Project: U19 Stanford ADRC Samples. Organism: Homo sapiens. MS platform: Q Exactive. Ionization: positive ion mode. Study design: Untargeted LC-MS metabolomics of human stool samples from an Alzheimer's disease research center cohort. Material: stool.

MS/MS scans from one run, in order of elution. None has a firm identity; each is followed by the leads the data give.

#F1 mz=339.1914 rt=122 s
84.0809 (35, C5H10N+), 85.0649 (10, C5H9O+), 86.0966 (9, C5H12N+), 102.0914 (8, C5H12NO+), 108.0445 (7, C6H6NO+), 110.0602 (11, C6H8NO+), 126.0553 (14, C6H8NO2+), 130.0866 (48, C6H12NO2+), 164.0707 (31, C9H10NO2+), 182.0816 (34, C9H12NO3+), 198.1130 (7, C10H16NO3+), 214.1440 (6, C11H20NO3+), 322.1076 (7), 339.1918 (100, precursor)
Result: Ion C17H27N2O5+, likely [M+H]+ of C17H26N2O5; structure open. Confidence 0.72.

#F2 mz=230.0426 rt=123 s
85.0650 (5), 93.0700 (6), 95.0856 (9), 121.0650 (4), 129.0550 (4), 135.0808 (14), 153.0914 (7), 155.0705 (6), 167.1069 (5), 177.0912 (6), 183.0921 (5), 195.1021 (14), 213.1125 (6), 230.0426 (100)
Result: The ion is C10H9NNaO4+. This ion alone may not settle the call.

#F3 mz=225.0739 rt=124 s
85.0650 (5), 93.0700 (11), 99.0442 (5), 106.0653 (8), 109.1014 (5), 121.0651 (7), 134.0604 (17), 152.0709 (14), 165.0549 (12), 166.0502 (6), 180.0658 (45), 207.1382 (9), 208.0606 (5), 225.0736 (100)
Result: Ion C9H14NaO5+, likely [M+Na]+ of C9H14O5; structure open.

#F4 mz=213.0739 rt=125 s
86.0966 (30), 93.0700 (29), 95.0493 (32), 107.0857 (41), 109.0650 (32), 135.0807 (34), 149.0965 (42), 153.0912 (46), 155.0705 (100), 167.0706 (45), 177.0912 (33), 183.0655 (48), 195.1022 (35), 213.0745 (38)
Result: No formula scored well. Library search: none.

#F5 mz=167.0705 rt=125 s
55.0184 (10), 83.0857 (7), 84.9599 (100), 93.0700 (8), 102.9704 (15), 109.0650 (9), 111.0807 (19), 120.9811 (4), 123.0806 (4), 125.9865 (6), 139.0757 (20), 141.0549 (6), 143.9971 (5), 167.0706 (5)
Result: The ion is C9H11O3+. Much of the strong signal is not assigned to this ion.

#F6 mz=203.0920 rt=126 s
81.0701 (8, C6H9+), 88.0395 (100), 93.0699 (11, C7H9+), 109.0650 (16, C7H9O+ (loss of C2H6O4)), 111.0806 (13, C7H11O+ (loss of C2H4O4)), 113.0235 (20, C5H5O3+ (loss of C4H10O2)), 123.0806 (8, C8H11O+ (loss of CH4O4)), 139.0758 (72, C8H11O2+ (loss of CH2O2 + H2O)), 141.0912 (8, C8H13O2+ (loss of CH2O3)), 167.0705 (23, C9H11O3+ (loss of 2 H2O)), 168.1388 (9), 169.0862 (16), 186.1493 (6), 187.0602 (7, C8H11O5+ (loss of CH4))
Result: Best ion formula, uncertain: C9H15O5+. Confidence 0.56.

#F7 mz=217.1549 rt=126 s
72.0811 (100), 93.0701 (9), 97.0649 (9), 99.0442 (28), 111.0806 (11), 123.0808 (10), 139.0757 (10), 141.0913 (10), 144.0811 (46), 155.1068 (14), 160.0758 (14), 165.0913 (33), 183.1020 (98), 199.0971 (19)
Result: Ion C10H21N2O3+, likely [M+H]+ of C10H20N2O3; structure open. Much of the strong signal is not assigned to this ion.

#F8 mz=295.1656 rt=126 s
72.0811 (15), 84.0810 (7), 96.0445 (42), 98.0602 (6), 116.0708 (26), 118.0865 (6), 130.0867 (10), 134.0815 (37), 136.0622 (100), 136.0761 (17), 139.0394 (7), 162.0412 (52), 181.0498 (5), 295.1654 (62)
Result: The ion is C15H23N2O4+.

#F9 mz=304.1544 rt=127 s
81.0336 (7, C5H5O+), 84.0808 (8, C5H10N+), 86.0964 (6, C5H12N+), 126.0913 (8, C7H12NO+), 130.0865 (5, C6H12NO2+), 137.0601 (100, C8H9O2+), 138.0634 (26), 144.1023 (12, C7H14NO2+), 152.0707 (7, C8H10NO2+), 240.1019 (7, C15H14NO2+ (loss of C2H8O2)), 275.1153 (42, C15H17NO4+•), 276.1188 (11), 286.1072 (15), 304.1539 (84, precursor)
Result: Ion C17H22NO4+, likely [M+H]+ of C17H21NO4; structure open. Confidence 0.76.

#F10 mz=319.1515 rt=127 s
70.0655 (7, C4H8N+), 86.0965 (5, C5H12N+), 158.0447 (5), 231.0767 (10, C12H11N2O3+ (loss of C2H8N4)), 231.1384 (5), 233.1395 (6, C12H17N4O+ (loss of C2H2N2O2)), 249.1487 (15, C13H19N3O2+•), 259.1191 (19, C13H15N4O2+ (loss of CH4N2O)), 277.1297 (100, C13H17N4O3+ (loss of CH2N2)), 278.1335 (13), 284.1145 (6, C14H14N5O2+ (loss of H2O + NH3)), 302.1248 (53, C14H16N5O3+ (loss of NH3)), 303.1285 (10), 319.1512 (86, precursor)
Result: Best ion formula, uncertain: C14H19N6O3+. This scan alone may not settle the call. Confidence 0.75.

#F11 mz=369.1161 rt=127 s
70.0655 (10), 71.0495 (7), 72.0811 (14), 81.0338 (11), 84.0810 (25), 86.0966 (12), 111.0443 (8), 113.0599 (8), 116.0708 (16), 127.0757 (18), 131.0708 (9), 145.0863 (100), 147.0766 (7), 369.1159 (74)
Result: Low-mass fragments fit 147.0766 C5H11N2O3+, 145.0863 C7H13O3+, 131.0708 C6H11O3+, 127.0757 C7H11O2+, 116.0708 C5H10NO2+, 113.0599 C6H9O2+, 111.0443 C6H7O2+, 86.0966 C5H12N+, 84.0810 C5H10N+, 81.0338 C5H5O+, 72.0811 C4H10N+, 71.0495 C4H7O+, 70.0655 C4H8N+. Formula candidates: C13H17N6O7+ (score 0.24, explains 100%); C12H21N2O11+ (score 0.11, explains 100%). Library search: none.

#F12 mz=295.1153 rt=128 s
72.0811 (18, C4H10N+), 84.0809 (11, C5H10N+), 86.0966 (100, C5H12N+), 96.0445 (45, C5H6NO+), 116.0708 (22, C5H10NO2+), 130.0865 (11, C6H12NO2+), 134.0815 (19, C5H12NO3+), 136.0622 (76, C5H6N5+), 136.0762 (32, C8H10NO+), 139.0759 (19), 162.0413 (43, C6H4N5O+), 167.0702 (12), 259.1184 (13), 295.1151 (22, precursor)
Result: Ion C11H15N6O4+, likely [M+H]+ of C11H14N6O4; structure open. Confidence 0.74.

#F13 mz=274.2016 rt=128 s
86.0965 (35, C5H12N+), 95.0492 (32, C6H7O+), 99.0442 (44, C5H7O2+), 109.0650 (27, C7H9O+), 136.1125 (100, C9H14N+), 153.0913 (23), 159.0918 (20), 165.0912 (23), 179.0705 (43), 202.0865 (26), 215.0817 (19), 239.0922 (21), 241.1438 (23), 258.1127 (31)
Result: Best ion formula, uncertain: C14H28NO4+. Confidence 0.83.

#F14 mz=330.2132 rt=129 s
70.0655 (22, C4H8N+), 72.0811 (17, C4H10N+), 86.0966 (22, C5H12N+), 87.0442 (100, C4H7O2+), 116.0708 (38, C5H10NO2+), 117.0742 (10), 131.0709 (7, C6H11O3+), 149.0599 (15, C9H9O2+), 163.0455 (7), 170.1181 (7, C9H16NO2+), 173.1287 (28, C8H17N2O2+), 175.0969 (21, C8H15O4+), 186.1691 (8), 187.1447 (15, C9H19N2O2+)
Result: Best ion formula, uncertain: C14H28N5O4+. The call may need more than this one scan. Confidence 0.63.

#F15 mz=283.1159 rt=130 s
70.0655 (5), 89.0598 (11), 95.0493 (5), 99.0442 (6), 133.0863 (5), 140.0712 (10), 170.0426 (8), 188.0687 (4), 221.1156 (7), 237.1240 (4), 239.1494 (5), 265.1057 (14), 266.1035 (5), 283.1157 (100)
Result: Losses from the precursor: H2O to 265.1057. Low-mass fragments fit 140.0712 C7H10NO2+, 133.0863 C6H13O3+, 99.0442 C5H7O2+, 95.0493 C6H7O+, 89.0598 C4H9O2+, 70.0655 C4H8N+. No formula scored well. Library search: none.

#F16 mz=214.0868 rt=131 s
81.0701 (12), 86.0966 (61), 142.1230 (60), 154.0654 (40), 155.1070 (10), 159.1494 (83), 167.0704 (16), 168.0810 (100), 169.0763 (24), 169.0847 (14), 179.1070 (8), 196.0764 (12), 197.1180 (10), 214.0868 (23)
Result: Ion C13H12NO2+, likely [M+H]+ of C13H11NO2; structure open.

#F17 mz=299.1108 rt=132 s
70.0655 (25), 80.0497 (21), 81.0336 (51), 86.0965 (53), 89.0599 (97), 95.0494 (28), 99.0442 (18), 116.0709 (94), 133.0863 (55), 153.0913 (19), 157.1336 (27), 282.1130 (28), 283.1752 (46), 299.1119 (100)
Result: Low-mass fragments fit 133.0863 C6H13O3+, 116.0709 C5H10NO2+, 99.0442 C5H7O2+, 95.0494 C6H7O+, 89.0599 C4H9O2+, 86.0965 C5H12N+, 81.0336 C5H5O+, 80.0497 C5H6N+, 70.0655 C4H8N+. No formula scored well. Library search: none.

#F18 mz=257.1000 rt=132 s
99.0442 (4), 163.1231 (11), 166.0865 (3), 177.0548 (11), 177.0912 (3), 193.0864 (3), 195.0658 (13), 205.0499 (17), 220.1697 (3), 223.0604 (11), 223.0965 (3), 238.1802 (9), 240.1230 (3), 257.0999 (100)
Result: The ion is C10H18NaO6+. This ion alone may not settle the call.

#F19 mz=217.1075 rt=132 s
69.0703 (35, C5H9+), 97.0650 (21, C6H9O+), 99.0442 (28, C5H7O2+), 123.0807 (13, C8H11O+ (loss of C2H6O4)), 125.0601 (32, C7H9O2+ (loss of C3H8O3)), 137.0965 (14, C9H13O+ (loss of CH4O4)), 143.0706 (81, C7H11O3+ (loss of C3H6O2)), 153.0912 (12, C9H13O2+ (loss of CH2O2 + H2O)), 155.1068 (13, C9H15O2+ (loss of CH2O3)), 161.0811 (17, C7H13O4+ (loss of C3H4O)), 165.0913 (28), 183.1021 (100), 199.0971 (12, C10H15O4+ (loss of H2O)), 217.1071 (33, precursor)
Result: The ion is C10H17O5+. Confidence 0.92.

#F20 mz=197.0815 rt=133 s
55.0184 (2), 73.0287 (29, C3H5O2+), 110.0364 (2), 111.0442 (2), 125.0600 (32, C7H9O2+ (loss of C3H4O2)), 126.0634 (2), 137.0601 (1), 149.0599 (2), 151.0392 (100, C8H7O3+ (loss of C2H6O)), 151.0755 (4), 152.0425 (9), 179.0706 (33, C10H11O3+ (loss of H2O)), 180.0739 (4), 197.0813 (12, precursor)
Result: Tentatively beta-Hydroxypropiovanillone, COc1cc(C(=O)CCO)ccc1O (C10H12O4, [M+H]+). Class: Organooxygen compounds. Confidence 0.57.
Ranked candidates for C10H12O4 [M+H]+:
- beta-Hydroxypropiovanillone, COc1cc(C(=O)CCO)ccc1O, p=0.57
- 3-hydroxy-1-(3-hydroxy-4-methoxyphenyl)propan-1-one, COc1ccc(C(=O)CCO)cc1O, p=0.03
- not listed, p=0.40

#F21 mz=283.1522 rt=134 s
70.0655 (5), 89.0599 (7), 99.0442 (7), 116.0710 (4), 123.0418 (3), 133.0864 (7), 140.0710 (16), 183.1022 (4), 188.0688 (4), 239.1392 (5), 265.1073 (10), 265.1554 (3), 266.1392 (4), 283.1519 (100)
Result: Low-mass fragments fit 133.0864 C6H13O3+, 116.0710 C5H10NO2+, 99.0442 C5H7O2+, 89.0599 C4H9O2+, 70.0655 C4H8N+. No formula scored well. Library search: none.

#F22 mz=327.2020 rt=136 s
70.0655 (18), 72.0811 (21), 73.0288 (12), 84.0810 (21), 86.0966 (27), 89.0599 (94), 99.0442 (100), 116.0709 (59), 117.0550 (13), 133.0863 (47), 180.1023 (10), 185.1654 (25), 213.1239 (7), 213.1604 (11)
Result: Low-mass fragments fit 133.0863 C6H13O3+, 117.0550 C5H9O3+, 116.0709 C5H10NO2+, 99.0442 C5H7O2+, 89.0599 C4H9O2+, 86.0966 C5H12N+, 84.0810 C5H10N+, 73.0288 C3H5O2+, 72.0811 C4H10N+, 70.0655 C4H8N+. No formula scored well. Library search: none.

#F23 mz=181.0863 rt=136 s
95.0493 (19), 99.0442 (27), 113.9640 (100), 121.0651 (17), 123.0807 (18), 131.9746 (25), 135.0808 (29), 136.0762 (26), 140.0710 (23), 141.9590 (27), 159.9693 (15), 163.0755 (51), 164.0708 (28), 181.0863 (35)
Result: The ion is C10H13O3+. Much of the strong signal is not assigned to this ion.

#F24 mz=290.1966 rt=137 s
81.0337 (20, C5H5O+), 81.0701 (23, C6H9+), 84.0810 (46, C5H10N+), 86.0966 (22, C5H12N+), 98.0965 (34, C6H12N+), 99.0442 (19, C5H7O2+), 114.0552 (43, C5H8NO2+), 125.0602 (20, C7H9O2+), 130.1231 (46, C7H16NO+), 132.0846 (100), 169.0861 (21), 237.1491 (31, C14H21O3+ (loss of 2 H2O + NH3)), 255.1593 (19, C14H23O4+ (loss of H2O + NH3)), 273.1243 (23)
Result: Best ion formula, uncertain: C14H28NO5+. This scan alone may not settle the call. Confidence 0.74.

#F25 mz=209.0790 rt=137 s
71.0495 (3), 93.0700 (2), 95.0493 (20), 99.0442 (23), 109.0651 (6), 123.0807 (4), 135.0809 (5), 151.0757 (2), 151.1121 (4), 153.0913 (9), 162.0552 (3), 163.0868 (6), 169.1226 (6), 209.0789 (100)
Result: Low-mass fragments fit 123.0807 C8H11O+, 109.0651 C7H9O+, 99.0442 C5H7O2+, 95.0493 C6H7O+, 93.0700 C7H9+, 71.0495 C4H7O+. No formula scored well. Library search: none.

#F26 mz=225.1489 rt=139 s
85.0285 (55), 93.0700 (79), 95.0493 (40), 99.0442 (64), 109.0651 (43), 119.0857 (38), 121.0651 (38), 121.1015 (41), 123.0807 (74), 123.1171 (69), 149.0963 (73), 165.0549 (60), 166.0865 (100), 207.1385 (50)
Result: Losses from the precursor: H2O to 207.1385. Low-mass fragments fit 149.0963 C10H13O+, 123.1171 C9H15+, 123.0807 C8H11O+, 121.1015 C9H13+, 121.0651 C8H9O+, 119.0857 C9H11+, 109.0651 C7H9O+, 99.0442 C5H7O2+, 95.0493 C6H7O+, 93.0700 C7H9+, 85.0285 C4H5O2+. No formula scored well. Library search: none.

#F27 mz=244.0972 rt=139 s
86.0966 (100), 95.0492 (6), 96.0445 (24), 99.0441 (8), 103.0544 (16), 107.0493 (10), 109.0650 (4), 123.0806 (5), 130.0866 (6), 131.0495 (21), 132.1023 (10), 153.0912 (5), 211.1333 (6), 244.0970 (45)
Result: Best ion formula, uncertain: C14H14NO3+.

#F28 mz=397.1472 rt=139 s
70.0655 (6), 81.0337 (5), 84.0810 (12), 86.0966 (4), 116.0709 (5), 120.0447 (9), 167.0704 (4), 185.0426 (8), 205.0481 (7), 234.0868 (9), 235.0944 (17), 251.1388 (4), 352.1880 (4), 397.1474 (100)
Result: Losses from the precursor: C6H10O5 to 235.0944. Low-mass fragments fit 116.0709 C5H10NO2+, 86.0966 C5H12N+, 84.0810 C5H10N+, 81.0337 C5H5O+, 70.0655 C4H8N+. No formula scored well. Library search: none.

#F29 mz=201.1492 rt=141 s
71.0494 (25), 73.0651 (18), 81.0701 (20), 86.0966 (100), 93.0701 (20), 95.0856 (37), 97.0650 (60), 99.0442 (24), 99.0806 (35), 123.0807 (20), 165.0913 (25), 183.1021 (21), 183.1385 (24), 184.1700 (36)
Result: Losses from the precursor: H2O to 183.1385. Low-mass fragments fit 99.0806 C6H11O+, 99.0442 C5H7O2+, 97.0650 C6H9O+, 95.0856 C7H11+, 81.0701 C6H9+, 73.0651 C4H9O+, 71.0494 C4H7O+. No formula scored well. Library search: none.
